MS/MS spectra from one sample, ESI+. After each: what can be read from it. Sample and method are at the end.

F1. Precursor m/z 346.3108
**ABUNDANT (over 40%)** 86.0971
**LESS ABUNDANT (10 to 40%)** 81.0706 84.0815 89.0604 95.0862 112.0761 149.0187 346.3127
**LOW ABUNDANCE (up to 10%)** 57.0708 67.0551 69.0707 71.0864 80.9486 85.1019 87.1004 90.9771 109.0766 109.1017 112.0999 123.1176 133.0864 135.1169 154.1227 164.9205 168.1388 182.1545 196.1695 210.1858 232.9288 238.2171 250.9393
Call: A weak lead: FA 18:3 amide of piperidine, C23H39NO, [M+H]+. Confidence 0.58. tR 323 s.
Fragment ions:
- 57.0708 C4H9+
- 67.0551 C5H7+
- 69.0707 C5H9+
- 71.0864 C5H11+
- 81.0706 C6H9+
- 84.0815 C5H10N+
- 85.1019 C6H13+
- 86.0971 C5H12N+
- 95.0862 C7H11+
- 109.1017 C8H13+
- 112.0761 C6H10NO+
- 154.1227 C9H16NO+
- 168.1388 C10H18NO+
- 182.1545 C11H20NO+
- 346.3127 C23H40NO+ precursor

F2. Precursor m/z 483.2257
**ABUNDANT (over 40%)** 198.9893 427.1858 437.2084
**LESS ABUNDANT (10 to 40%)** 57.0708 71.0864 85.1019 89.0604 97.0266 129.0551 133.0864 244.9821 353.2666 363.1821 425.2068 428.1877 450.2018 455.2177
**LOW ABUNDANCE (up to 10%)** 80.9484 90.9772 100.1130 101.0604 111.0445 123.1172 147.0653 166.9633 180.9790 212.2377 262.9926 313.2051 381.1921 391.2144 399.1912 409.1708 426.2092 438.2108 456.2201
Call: Fragments with one fitting formula: 133.0864 C6H13O3+, 129.0551 C6H9O3+, 111.0445 C6H7O2+, 101.0604 C5H9O2+, 100.1130 C6H14N+, 89.0604 C4H9O2+, 85.1019 C6H13+, 71.0864 C5H11+, 57.0708 C4H9+. Commonly read as 89.0604 (polyethylene glycol unit), though other structures fit. tR 324 s.

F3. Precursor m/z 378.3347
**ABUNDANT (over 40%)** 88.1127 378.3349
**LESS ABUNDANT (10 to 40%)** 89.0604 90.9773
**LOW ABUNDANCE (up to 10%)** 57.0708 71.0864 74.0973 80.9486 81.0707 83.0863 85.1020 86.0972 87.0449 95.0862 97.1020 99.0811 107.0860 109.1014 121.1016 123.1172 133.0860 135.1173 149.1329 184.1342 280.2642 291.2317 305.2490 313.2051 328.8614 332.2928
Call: Ion formula probably C22H45NNaO2+. Another ion of the same compound would help confirm this. Confidence 0.69. tR 324 s.
Fragment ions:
- 57.0708 C4H9+
- 71.0864 C5H11+
- 74.0973 C4H12N+
- 81.0707 C6H9+
- 83.0863 C6H11+
- 85.1020 C6H13+
- 87.0449 C4H7O2+
- 88.1127 C5H14N+
- 95.0862 C7H11+
- 97.1020 C7H13+
- 99.0811 C6H11O+
- 109.1014 C8H13+
- 135.1173 C10H15+
- 280.2642 C18H34NO+
- 291.2317 C17H32NaO2+
- 332.2928 C20H39NNaO+
- 378.3349 C22H45NNaO2+ precursor

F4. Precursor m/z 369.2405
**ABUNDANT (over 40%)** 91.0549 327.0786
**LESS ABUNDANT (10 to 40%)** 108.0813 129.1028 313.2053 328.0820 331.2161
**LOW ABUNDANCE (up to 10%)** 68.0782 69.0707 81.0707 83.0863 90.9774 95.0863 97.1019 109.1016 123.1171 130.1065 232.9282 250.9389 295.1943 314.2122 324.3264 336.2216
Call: Fragments with one fitting formula: 129.1028 C6H13N2O+, 109.1016 C8H13+, 108.0813 C7H10N+, 95.0863 C7H11+, 91.0549 C7H7+, 83.0863 C6H11+, 81.0707 C6H9+. Commonly read as 91.0549 (benzyl or tropylium), though other structures fit. tR 325 s.

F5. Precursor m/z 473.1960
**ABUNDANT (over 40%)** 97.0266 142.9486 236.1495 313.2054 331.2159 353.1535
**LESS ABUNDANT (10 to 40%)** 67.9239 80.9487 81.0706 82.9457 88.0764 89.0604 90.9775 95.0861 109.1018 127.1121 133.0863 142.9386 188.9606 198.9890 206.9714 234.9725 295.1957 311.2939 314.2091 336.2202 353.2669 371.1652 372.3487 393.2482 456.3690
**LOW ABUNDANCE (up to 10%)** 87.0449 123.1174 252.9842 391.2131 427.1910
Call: Fragments with one fitting formula: 109.1018 C8H13+, 95.0861 C7H11+, 89.0604 C4H9O2+, 88.0764 C4H10NO+, 87.0449 C4H7O2+, 81.0706 C6H9+. Commonly read as 89.0604 (polyethylene glycol unit), though other structures fit. tR 325 s.

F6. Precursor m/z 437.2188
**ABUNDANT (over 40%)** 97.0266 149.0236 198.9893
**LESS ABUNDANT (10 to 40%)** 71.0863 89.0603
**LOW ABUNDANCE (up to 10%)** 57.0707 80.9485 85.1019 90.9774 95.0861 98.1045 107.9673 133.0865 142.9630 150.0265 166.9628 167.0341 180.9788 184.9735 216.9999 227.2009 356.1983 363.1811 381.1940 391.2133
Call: Fragments with one fitting formula: 133.0865 C6H13O3+, 89.0603 C4H9O2+, 71.0863 C5H11+, 57.0707 C4H9+. tR 326 s.

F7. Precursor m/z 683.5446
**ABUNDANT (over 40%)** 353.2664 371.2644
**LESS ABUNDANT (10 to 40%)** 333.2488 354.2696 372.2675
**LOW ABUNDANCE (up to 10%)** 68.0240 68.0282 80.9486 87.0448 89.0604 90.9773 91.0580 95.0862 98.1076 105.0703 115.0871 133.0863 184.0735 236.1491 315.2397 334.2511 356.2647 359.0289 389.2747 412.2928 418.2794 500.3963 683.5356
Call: Composition C38H76NaO8+; not identified further. Some main peaks are unassigned, so the spectrum may be mixed. tR 327 s.

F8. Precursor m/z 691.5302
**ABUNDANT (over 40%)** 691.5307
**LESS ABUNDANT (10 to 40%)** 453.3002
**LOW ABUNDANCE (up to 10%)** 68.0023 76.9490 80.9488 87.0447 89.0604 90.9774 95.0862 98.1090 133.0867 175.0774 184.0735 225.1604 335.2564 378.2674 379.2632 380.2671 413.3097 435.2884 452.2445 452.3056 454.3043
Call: Fragments with one fitting formula: 133.0867 C6H13O3+, 89.0604 C4H9O2+, 87.0447 C4H7O2+. Commonly read as 89.0604 (polyethylene glycol unit), though other structures fit. tR 328 s.

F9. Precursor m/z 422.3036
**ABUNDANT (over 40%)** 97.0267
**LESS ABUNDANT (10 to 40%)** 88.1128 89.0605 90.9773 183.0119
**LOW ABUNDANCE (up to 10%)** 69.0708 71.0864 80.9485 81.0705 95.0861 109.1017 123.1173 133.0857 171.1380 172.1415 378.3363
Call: Ion formula probably C23H45KNO3+. Another ion of the same compound would help confirm this. Some main peaks are unassigned, so the spectrum may be mixed. tR 329 s.

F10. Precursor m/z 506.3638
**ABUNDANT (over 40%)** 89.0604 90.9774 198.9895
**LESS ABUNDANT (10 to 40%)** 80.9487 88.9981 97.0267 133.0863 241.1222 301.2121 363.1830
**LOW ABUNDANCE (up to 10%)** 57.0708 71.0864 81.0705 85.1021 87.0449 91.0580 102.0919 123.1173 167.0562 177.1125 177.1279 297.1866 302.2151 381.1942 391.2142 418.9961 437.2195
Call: Fragments with one fitting formula: 102.0919 C5H12NO+, 89.0604 C4H9O2+, 87.0449 C4H7O2+, 85.1021 C6H13+, 71.0864 C5H11+, 57.0708 C4H9+. Commonly read as 89.0604 (polyethylene glycol unit), though other structures fit. tR 329 s.

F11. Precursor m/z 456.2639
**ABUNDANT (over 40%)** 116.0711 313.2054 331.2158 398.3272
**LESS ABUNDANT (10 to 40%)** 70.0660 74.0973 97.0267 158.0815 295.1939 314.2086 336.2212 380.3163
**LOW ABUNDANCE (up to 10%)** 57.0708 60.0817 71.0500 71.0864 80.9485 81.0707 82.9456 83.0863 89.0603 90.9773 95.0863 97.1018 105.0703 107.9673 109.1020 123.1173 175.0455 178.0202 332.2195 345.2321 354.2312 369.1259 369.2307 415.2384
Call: Fragments with one fitting formula: 116.0711 C5H10NO2+, 109.1020 C8H13+, 95.0863 C7H11+, 81.0707 C6H9+, 74.0973 C4H12N+, 71.0500 C4H7O+, 70.0660 C4H8N+, 60.0817 C3H10N+. tR 329 s.

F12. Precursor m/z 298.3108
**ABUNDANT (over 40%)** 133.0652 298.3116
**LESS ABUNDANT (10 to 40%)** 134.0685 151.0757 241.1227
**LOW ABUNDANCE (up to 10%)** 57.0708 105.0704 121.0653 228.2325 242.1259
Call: Ion formula probably C19H40NO+. tR 330 s.

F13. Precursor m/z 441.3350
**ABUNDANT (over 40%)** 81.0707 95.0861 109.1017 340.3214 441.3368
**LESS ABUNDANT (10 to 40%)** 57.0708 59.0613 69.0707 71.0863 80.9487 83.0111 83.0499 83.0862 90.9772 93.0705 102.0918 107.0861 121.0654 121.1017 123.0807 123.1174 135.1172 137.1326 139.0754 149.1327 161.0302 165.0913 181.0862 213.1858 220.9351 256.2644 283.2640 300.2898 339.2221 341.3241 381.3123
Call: Fragments with one fitting formula: 149.1327 C11H17+, 137.1326 C10H17+, 135.1172 C10H15+, 121.1017 C9H13+, 121.0654 C8H9O+, 109.1017 C8H13+, 107.0861 C8H11+, 102.0918 C5H12NO+, 95.0861 C7H11+, 93.0705 C7H9+, 83.0862 C6H11+, 83.0499 C5H7O+, 81.0707 C6H9+, 71.0863 C5H11+, 69.0707 C5H9+, 59.0613 C2H7N2+, 57.0708 C4H9+. tR 330 s.

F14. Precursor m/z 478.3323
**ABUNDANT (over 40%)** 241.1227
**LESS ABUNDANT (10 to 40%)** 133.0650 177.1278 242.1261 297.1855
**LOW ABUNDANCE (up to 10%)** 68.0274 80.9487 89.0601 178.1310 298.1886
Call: [M+NH4]+ of C31H40O3; a weak lead is Cc1cc(Cc2cc(C)cc(C(C)(C)C)c2O)c(O)c(Cc2cc(C)cc(C(C)(C)C)c2O)c1 or something close to it. Confidence 0.51. tR 331 s.
Fragment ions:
- 133.0650 C9H9O+
- 177.1278 C12H17O+
- 241.1227 C16H17O2+
- 297.1855 C20H25O2+
Ranked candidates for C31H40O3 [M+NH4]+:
- 28% Cc1cc(Cc2cc(C)cc(C(C)(C)C)c2O)c(O)c(Cc2cc(C)cc(C(C)(C)C)c2O)c1
- 6% Cc1cc(Cc2cc(C)c(O)c(C(C)(C)C)c2)c(O)c(Cc2cc(C)c(O)c(C(C)(C)C)c2)c1 (in silico)
- 66% none of these

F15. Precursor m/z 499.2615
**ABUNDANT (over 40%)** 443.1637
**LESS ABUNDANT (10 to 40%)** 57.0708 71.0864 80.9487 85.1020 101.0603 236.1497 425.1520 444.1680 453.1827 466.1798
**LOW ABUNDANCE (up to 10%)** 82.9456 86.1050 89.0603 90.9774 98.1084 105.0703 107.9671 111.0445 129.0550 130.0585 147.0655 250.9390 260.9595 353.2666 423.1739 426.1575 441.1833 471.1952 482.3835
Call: Composition C31H40KO3+; not identified further. Another ion of the same compound would help confirm this. Some main peaks are unassigned, so the spectrum may be mixed. tR 331 s.

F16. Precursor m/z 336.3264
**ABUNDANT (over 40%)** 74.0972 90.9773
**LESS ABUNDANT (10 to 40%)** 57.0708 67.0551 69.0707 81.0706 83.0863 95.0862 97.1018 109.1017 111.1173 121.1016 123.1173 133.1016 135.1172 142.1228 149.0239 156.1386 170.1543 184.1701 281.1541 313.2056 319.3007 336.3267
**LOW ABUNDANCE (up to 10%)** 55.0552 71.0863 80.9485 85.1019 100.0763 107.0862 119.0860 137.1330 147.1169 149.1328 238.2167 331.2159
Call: Ion formula probably C22H42NO+. Confidence 0.72. tR 332 s.
Fragment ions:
- 55.0552 C4H7+
- 57.0708 C4H9+
- 67.0551 C5H7+
- 69.0707 C5H9+
- 71.0863 C5H11+
- 74.0972 C4H12N+
- 81.0706 C6H9+
- 83.0863 C6H11+
- 85.1019 C6H13+
- 95.0862 C7H11+
- 97.1018 C7H13+
- 100.0763 C5H10NO+
- 107.0862 C8H11+
- 109.1017 C8H13+
- 111.1173 C8H15+
- 119.0860 C9H11+
- 121.1016 C9H13+
- 133.1016 C10H13+
- 135.1172 C10H15+
- 137.1330 C10H17+
- 142.1228 C8H16NO+
- 147.1169 C11H15+
- 149.1328 C11H17+
- 156.1386 C9H18NO+
- 170.1543 C10H20NO+
- 184.1701 C11H22NO+
- 238.2167 C15H28NO+
- 319.3007 C22H39O+
- 336.3267 C22H42NO+ precursor

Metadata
Instrument: Q Exactive Plus
Run type: pooled QC
Study: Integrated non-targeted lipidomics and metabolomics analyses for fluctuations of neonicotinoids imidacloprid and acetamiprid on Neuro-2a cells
